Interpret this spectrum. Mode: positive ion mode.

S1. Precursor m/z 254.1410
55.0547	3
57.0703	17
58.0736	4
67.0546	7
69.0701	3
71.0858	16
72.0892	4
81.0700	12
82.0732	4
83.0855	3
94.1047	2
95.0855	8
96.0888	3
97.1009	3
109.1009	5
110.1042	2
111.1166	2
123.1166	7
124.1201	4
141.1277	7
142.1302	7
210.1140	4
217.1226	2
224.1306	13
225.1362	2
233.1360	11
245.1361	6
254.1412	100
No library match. No formula scored well. Mass differences fit CH2O to 224.1306. Small ions: 123.1166 C9H15+, 111.1166 C8H15+, 109.1009 C8H13+, 97.1009 C7H13+, 95.0855 C7H11+, 83.0855 C6H11+, 81.0700 C6H9+, 71.0858 C5H11+, 69.0701 C5H9+, 67.0546 C5H7+, 57.0703 C4H9+, 55.0547 C4H7+. tR 434 s.

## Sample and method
Source given for the study: environmental samples
Mass spectrometer: Q Exactive
Method: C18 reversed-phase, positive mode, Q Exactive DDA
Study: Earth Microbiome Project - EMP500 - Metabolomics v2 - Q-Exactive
